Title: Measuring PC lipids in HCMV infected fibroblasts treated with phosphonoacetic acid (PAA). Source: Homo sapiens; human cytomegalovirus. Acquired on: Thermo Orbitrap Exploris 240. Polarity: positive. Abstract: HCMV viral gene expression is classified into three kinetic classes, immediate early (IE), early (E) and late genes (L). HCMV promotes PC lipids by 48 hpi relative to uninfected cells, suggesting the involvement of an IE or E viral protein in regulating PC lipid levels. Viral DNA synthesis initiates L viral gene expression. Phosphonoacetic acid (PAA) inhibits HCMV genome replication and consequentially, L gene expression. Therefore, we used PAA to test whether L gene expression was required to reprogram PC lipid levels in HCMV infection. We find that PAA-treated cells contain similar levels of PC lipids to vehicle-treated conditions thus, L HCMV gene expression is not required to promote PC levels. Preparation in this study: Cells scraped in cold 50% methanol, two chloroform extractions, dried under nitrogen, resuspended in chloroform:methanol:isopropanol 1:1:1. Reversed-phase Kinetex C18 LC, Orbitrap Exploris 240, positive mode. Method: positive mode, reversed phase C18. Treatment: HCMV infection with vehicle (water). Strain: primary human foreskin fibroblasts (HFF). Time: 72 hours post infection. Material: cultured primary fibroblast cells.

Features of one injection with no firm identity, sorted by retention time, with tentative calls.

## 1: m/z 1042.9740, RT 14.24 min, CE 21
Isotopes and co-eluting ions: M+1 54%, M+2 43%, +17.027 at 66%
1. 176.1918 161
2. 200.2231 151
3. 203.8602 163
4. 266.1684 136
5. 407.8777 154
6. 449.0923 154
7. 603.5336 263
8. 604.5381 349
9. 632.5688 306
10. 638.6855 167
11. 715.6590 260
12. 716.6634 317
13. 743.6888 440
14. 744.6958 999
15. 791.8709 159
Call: Ion formula probably C67H128NO6+.

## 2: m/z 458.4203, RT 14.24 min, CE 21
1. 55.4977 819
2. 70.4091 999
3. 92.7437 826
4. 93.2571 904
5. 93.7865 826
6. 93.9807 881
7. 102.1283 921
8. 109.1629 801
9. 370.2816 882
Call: Ion formula probably C27H56NO4+. Much of the strong signal is not assigned to this ion.

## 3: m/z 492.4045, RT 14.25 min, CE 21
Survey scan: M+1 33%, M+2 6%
1. 102.1277 999 "C6H16N+"
2. 492.4045 105 "C30H54NO4+ precursor"
Call: Tentatively CCCCCCNC(=O)CCC(C)C1CCC2C3C(O)CC4CC(O)CCC4(C)C3CC(O)C12C (C30H53NO4, [M+H]+).
Ranked candidates for C30H53NO4 [M+H]+: CCCCCCNC(=O)CCC(C)C1CCC2C3C(O)CC4CC(O)CCC4(C)C3CC(O)C12C 0.51 | CCCCCCNC(=O)CCC(C)C1CCC2C3C(O)C(O)C4CC(O)CCC4(C)C3CCC12C (in silico) 0.04 | none of these 0.45

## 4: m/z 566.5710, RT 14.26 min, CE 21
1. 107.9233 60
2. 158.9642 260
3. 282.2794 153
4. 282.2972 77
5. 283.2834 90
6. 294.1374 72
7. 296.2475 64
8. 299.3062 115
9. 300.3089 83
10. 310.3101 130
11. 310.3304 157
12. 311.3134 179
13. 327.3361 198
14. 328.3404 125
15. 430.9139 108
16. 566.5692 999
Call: Ion formula C36H73N2O2+; adduct and structure open. The selected precursor is its M+1 isotope peak. The spectrum may be mixed.

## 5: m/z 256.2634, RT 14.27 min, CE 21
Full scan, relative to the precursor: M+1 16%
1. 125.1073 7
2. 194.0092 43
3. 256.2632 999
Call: Ion formula C16H34NO+; adduct and structure open. May be an in-source fragment.

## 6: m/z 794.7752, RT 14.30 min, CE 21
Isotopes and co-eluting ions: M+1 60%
1. 161.1329 204 "C12H17+"
2. 192.0368 125
3. 369.3519 999 "C27H45+"
4. 403.1198 142
5. 530.9654 125
6. 788.6589 120
Call: Ion formula probably C54H100NO2+.
Ranked candidates for C54H96O2 [M+NH4]+: CCCCCCCCCCCCCCCCCCCCCCCCCC(=O)OC1CCC2(C)C(=CCC3C2CCC2(C)C(C(C)C=CC(C)C(C)C)CCC32)C1 0.20 | none of these 0.80

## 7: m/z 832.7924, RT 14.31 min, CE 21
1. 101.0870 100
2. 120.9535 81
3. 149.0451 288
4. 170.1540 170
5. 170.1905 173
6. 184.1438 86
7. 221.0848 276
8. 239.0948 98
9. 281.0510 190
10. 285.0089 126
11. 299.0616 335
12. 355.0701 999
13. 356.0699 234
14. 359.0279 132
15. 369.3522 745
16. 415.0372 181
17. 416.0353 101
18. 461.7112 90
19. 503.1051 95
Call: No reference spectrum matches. No confident formula. The spectrum may be mixed.

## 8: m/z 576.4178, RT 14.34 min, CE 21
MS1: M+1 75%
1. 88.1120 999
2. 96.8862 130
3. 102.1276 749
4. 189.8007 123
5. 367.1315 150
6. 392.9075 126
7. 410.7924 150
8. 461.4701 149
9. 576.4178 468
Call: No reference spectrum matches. Tentative formulas, best first: C34H59NO4P+ 0.22.
